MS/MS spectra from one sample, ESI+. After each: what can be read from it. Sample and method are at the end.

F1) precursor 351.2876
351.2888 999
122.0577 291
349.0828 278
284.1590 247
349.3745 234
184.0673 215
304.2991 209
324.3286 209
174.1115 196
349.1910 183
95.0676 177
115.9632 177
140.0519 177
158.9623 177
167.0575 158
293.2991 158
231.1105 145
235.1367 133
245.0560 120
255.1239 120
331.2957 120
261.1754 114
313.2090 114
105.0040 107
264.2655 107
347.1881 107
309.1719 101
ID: Ion formula C20H40NaO3+; adduct and structure open. Another ion of the same compound would help confirm this. RT 7.5 min.

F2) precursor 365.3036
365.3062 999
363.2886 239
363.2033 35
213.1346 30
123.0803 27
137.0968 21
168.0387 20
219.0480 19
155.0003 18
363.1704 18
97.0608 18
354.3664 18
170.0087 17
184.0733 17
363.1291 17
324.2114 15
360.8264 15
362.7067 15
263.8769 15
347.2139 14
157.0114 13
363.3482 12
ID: Ion formula probably C23H41O3+. A better scan would help confirm this. RT 7.5 min.

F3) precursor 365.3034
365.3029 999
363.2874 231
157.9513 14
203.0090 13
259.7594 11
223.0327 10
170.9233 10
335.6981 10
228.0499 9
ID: Ion formula probably C23H41O3+. A better scan would help confirm this. RT 7.5 min.

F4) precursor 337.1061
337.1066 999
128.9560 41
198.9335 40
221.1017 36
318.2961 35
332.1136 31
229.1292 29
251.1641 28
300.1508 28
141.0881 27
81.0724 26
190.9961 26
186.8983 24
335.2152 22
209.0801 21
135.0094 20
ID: Ion formula C18H18NaO5+; adduct and structure open. Another ion of the same compound would help confirm this. RT 7.5 min.

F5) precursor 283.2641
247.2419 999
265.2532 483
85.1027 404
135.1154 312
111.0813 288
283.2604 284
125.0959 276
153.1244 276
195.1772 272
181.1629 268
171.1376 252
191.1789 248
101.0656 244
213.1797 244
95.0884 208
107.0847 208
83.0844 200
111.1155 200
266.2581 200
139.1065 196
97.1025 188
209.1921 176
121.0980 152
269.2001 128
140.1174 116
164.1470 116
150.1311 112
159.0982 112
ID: Ion formula C18H35O2+; adduct and structure open. RT 7.5 min.

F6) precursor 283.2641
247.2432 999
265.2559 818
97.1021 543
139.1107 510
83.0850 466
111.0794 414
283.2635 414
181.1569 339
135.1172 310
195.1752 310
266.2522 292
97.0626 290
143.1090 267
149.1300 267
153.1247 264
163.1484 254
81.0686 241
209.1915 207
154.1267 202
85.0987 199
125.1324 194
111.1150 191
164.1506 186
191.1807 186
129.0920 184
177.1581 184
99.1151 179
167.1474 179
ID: Ion formula C18H35O2+; adduct and structure open. RT 7.6 min.

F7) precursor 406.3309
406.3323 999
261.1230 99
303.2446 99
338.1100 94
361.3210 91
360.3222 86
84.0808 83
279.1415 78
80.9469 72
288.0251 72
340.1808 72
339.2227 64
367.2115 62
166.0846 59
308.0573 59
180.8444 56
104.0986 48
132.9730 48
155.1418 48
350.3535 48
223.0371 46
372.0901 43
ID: Ion formula C25H44NO3+; adduct and structure open. A better scan would help confirm this. RT 7.6 min.

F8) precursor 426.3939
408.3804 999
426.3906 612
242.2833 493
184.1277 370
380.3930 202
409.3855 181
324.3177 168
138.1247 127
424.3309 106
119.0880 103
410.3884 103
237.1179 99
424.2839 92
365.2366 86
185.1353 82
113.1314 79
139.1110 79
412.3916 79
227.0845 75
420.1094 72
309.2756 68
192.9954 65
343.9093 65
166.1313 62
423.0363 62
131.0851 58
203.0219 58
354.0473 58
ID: Ion formula C26H52NO3+; adduct and structure open. A better scan would help confirm this. RT 7.7 min.
Peaks: 113.1314 = C8H17+ | 131.0851 = C10H11+ | 139.1110 = C9H15O+ | 242.2833 = C16H36N+ | 408.3804 = C26H50NO2+ | 426.3906 = C26H52NO3+ (precursor)

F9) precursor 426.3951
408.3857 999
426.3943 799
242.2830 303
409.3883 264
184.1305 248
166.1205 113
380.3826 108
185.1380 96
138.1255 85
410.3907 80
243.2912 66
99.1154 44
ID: Ion formula C26H52NO3+; adduct and structure open. A better scan would help confirm this. RT 7.7 min.
Peaks: 242.2830 = C16H36N+ | 408.3857 = C26H50NO2+ | 426.3943 = C26H52NO3+ (precursor)

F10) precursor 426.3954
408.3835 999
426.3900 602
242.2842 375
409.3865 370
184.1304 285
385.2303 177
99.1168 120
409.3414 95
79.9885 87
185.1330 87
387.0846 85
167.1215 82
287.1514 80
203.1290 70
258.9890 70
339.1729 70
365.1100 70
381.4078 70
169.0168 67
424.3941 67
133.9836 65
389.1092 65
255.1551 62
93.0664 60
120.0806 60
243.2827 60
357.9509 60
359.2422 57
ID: Neutral losses: H2O to 408.3835. Fragments with one fitting formula: 120.0806 C8H10N+, 99.1168 C7H15+. Formula: undetermined. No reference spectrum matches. RT 7.8 min.

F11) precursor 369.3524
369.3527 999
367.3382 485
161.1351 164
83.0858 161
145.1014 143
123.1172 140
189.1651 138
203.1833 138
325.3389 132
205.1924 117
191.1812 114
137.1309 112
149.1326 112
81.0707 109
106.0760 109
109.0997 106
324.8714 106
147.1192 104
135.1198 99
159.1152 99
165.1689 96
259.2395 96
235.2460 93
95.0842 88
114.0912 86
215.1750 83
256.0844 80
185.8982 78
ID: Ion formula C27H45+; adduct and structure open. A better scan would help confirm this. RT 7.8 min.

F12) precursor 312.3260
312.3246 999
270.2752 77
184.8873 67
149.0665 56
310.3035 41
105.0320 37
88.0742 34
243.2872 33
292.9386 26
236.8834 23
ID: Ion formula probably C20H42NO+. RT 7.9 min.

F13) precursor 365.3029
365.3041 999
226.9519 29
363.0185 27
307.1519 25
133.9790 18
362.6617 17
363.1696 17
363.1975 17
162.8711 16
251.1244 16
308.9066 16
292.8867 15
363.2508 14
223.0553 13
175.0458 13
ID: Ion formula probably C21H42NaO3+. Another ion of the same compound would help confirm this. RT 8.0 min.

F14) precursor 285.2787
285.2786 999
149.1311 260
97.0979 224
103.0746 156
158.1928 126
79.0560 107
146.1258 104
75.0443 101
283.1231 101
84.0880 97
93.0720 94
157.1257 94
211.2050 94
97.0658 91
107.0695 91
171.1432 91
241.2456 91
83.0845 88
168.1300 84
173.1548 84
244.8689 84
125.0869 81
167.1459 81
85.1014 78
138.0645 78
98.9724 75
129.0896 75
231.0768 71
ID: Ion formula probably C18H37O2+. RT 8.0 min.

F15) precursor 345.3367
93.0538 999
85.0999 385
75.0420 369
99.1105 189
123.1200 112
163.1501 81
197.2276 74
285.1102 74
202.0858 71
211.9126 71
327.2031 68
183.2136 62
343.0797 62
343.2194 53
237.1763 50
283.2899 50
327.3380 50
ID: Likely the lipid MG O-18:0 (C21H44O3, [M+H]+). A better scan would help confirm this. RT 8.0 min.
Peaks: 85.0999 = C6H13+ | 93.0538 = C3H9O3+

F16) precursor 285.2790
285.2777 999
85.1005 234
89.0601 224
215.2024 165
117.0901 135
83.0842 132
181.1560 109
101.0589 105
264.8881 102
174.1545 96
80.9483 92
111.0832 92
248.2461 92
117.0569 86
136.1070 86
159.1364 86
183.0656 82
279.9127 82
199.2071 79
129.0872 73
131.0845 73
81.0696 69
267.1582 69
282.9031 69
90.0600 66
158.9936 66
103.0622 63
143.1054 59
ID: Ion formula C18H37O2+; adduct and structure open. RT 8.0 min.

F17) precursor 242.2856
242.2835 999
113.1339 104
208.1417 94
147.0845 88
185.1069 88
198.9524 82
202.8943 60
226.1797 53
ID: Ion formula probably C16H36N+. A better scan would help confirm this. RT 8.1 min.

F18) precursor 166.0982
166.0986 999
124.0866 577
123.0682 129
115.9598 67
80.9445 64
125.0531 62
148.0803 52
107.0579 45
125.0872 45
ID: Ion C8H12N3O+, likely [M+H]+ of C8H11N3O; structure open. A better scan would help confirm this. RT 8.1 min.
Peaks: 123.0682 = C7H9NO+• | 124.0866 = C6H10N3+ | 166.0986 = C8H12N3O+ (precursor)
Candidates for C8H11N3O [M+H]+, with the chance of each: 0.15 N-(4,6-dimethylpyrimidin-2-yl)acetamide, CC(=O)Nc1nc(C)cc(C)n1 | 0.85 not listed

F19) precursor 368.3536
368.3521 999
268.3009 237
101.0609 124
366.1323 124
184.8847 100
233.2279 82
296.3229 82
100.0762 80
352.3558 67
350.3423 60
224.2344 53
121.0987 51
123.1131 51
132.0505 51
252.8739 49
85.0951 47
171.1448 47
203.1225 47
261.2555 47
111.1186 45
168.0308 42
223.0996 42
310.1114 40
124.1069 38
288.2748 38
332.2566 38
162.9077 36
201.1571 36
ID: Ion formula probably C23H46NO2+. RT 8.1 min.

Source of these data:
Sample origin: Homo sapiens
Mass spectrometer: impact
Study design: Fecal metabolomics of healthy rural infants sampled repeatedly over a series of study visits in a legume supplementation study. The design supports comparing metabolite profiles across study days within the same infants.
Material: feces
Time: day 2
Method: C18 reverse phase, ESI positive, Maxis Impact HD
Clinical group: healthy
Extract: ethanol-water (9:1)
Data set: Malawi Legume Study
